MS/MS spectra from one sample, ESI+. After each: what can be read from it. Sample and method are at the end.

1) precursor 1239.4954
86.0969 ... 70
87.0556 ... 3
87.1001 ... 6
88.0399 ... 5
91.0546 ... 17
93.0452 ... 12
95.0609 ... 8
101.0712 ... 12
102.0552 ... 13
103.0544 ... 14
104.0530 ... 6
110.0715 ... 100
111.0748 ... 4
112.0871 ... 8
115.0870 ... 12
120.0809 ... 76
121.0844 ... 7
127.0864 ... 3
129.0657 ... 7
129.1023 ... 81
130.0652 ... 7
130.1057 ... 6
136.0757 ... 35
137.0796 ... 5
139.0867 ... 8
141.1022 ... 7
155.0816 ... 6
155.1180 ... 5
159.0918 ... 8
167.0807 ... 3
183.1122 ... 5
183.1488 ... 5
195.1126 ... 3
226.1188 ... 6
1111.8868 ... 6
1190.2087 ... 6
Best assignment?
Fragments with one fitting formula: 159.0918 C10H11N2+, 130.0652 C9H8N+, 129.0657 C5H9N2O2+, 120.0809 C8H10N+, 115.0870 C5H11N2O+, 112.0871 C5H10N3+, 110.0715 C5H8N3+, 103.0544 C8H7+, 102.0552 C4H8NO2+, 101.0712 C4H9N2O+, 95.0609 C5H7N2+, 93.0452 C5H5N2+, 91.0546 C7H7+, 88.0399 C3H6NO2+, 86.0969 C5H12N+. Often a marker: 120.0809 (phenylalanine immonium), 110.0715 (histidine immonium), 91.0546 (benzyl or tropylium); isomers are possible. No confident formula. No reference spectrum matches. RT = 6.1 min

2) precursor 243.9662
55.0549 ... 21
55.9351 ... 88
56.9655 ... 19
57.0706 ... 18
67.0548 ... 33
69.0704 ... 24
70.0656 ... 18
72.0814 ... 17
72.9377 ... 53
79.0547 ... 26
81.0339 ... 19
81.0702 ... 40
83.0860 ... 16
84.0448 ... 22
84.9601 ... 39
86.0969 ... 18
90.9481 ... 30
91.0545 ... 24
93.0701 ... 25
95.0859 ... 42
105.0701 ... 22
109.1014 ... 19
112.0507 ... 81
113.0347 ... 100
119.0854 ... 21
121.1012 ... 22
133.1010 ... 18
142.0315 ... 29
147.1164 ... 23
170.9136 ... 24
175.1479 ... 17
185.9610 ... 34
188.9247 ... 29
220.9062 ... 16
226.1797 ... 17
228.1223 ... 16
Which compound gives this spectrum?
No confident formula. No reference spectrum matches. RT = 6.7 min

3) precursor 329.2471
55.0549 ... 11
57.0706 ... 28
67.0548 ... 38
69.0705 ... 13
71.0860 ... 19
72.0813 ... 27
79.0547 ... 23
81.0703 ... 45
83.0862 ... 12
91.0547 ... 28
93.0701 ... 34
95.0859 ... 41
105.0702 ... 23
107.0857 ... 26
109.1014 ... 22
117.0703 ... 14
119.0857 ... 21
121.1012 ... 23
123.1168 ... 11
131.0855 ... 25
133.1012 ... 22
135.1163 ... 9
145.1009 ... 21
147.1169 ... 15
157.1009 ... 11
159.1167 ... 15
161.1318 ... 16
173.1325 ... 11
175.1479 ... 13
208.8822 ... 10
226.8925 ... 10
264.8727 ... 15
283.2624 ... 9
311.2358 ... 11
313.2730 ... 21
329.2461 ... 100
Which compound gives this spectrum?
Fragments with one fitting formula: 173.1325 C13H17+, 159.1167 C12H15+, 157.1009 C12H13+, 147.1169 C11H15+, 145.1009 C11H13+, 135.1163 C10H15+, 133.1012 C10H13+, 131.0855 C10H11+, 123.1168 C9H15+, 121.1012 C9H13+, 119.0857 C9H11+, 117.0703 C9H9+, 109.1014 C8H13+, 107.0857 C8H11+, 105.0702 C8H9+, 95.0859 C7H11+, 93.0701 C7H9+, 91.0547 C7H7+, 83.0862 C6H11+, 81.0703 C6H9+, 79.0547 C6H7+, 72.0813 C4H10N+, 71.0860 C5H11+, 69.0705 C5H9+, 67.0548 C5H7+, 57.0706 C4H9+, 55.0549 C4H7+. Often a marker: 91.0547 (benzyl or tropylium); isomers are possible. No confident formula. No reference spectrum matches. RT = 7.0 min

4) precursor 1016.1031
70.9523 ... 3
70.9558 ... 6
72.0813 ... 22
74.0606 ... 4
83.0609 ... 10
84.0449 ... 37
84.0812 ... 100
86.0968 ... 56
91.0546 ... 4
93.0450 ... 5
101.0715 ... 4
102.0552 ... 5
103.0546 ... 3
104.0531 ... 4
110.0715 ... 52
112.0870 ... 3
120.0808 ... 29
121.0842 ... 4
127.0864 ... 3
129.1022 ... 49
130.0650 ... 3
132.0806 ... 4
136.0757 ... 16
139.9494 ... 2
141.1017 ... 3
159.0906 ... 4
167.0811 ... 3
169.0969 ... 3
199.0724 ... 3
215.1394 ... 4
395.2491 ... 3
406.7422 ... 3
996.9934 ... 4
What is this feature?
Fragments with one fitting formula: 120.0808 C8H10N+, 110.0715 C5H8N3+, 102.0552 C4H8NO2+, 86.0968 C5H12N+, 84.0812 C5H10N+, 84.0449 C4H6NO+, 83.0609 C4H7N2+, 72.0813 C4H10N+. Often a marker: 120.0808 (phenylalanine immonium), 110.0715 (histidine immonium), 86.0968 (leucine or isoleucine immonium); isomers are possible. No confident formula. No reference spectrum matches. RT = 6.2 min

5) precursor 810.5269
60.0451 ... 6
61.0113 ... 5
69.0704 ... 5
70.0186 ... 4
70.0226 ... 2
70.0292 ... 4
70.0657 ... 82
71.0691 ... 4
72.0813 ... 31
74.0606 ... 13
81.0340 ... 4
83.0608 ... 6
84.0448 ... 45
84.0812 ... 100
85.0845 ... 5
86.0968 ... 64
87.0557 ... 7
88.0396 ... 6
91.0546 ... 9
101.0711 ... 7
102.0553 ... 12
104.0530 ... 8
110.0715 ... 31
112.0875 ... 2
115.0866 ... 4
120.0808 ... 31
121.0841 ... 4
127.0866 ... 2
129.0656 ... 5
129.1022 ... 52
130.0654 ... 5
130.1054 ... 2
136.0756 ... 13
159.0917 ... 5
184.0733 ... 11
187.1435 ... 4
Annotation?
Fragments with one fitting formula: 159.0917 C10H11N2+, 120.0808 C8H10N+, 110.0715 C5H8N3+, 102.0553 C4H8NO2+, 101.0711 C4H9N2O+, 91.0546 C7H7+, 88.0396 C3H6NO2+, 87.0557 C3H7N2O+, 86.0968 C5H12N+, 84.0812 C5H10N+, 84.0448 C4H6NO+, 83.0608 C4H7N2+, 74.0606 C3H8NO+, 72.0813 C4H10N+, 70.0657 C4H8N+, 69.0704 C5H9+, 60.0451 C2H6NO+. Often a marker: 120.0808 (phenylalanine immonium), 110.0715 (histidine immonium), 84.0812 (lysine or pipecolate immonium); isomers are possible. No confident formula. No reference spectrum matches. RT = 6.1 min

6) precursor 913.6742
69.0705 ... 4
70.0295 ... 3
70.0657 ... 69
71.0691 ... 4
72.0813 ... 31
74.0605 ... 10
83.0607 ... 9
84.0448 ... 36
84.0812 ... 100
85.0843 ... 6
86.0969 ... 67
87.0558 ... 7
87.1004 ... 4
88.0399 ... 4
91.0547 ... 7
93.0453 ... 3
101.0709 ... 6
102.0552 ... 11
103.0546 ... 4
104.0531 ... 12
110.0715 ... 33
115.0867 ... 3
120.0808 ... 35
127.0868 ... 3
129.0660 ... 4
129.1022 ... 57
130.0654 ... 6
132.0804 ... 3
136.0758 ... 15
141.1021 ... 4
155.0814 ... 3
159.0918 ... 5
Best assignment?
Fragments with one fitting formula: 130.0654 C9H8N+, 120.0808 C8H10N+, 110.0715 C5H8N3+, 102.0552 C4H8NO2+, 101.0709 C4H9N2O+, 91.0547 C7H7+, 87.0558 C3H7N2O+, 86.0969 C5H12N+, 84.0812 C5H10N+, 84.0448 C4H6NO+, 83.0607 C4H7N2+, 74.0605 C3H8NO+, 72.0813 C4H10N+, 70.0657 C4H8N+. Often a marker: 120.0808 (phenylalanine immonium), 110.0715 (histidine immonium), 86.0969 (leucine or isoleucine immonium); isomers are possible. No confident formula. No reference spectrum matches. RT = 6.1 min

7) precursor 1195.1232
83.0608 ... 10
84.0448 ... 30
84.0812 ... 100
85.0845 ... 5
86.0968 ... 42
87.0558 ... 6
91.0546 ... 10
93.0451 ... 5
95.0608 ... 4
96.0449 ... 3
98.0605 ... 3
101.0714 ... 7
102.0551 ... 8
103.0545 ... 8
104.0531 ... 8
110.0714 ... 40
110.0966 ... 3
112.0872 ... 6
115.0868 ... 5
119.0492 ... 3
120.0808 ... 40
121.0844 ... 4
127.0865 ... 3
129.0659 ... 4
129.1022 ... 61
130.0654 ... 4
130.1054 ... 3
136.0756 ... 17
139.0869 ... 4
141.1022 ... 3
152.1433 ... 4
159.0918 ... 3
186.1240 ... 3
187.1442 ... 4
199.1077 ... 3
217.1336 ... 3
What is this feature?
Fragments with one fitting formula: 120.0808 C8H10N+, 112.0872 C5H10N3+, 110.0714 C5H8N3+, 103.0545 C8H7+, 102.0551 C4H8NO2+, 101.0714 C4H9N2O+, 93.0451 C5H5N2+, 91.0546 C7H7+, 87.0558 C3H7N2O+, 86.0968 C5H12N+, 84.0812 C5H10N+, 84.0448 C4H6NO+, 83.0608 C4H7N2+. Often a marker: 120.0808 (phenylalanine immonium), 110.0714 (histidine immonium), 86.0968 (leucine or isoleucine immonium); isomers are possible. No confident formula. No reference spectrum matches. RT = 6.1 min

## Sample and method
Organism or sample type: Mus musculus
Acquired on: Q Exactive Plus
Strain: C3H/HeJ
Method: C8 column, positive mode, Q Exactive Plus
Material: oesophagus
Health: acute Chagas disease
Treatment: infected, carnitine
Time: 17 days after infection
Study: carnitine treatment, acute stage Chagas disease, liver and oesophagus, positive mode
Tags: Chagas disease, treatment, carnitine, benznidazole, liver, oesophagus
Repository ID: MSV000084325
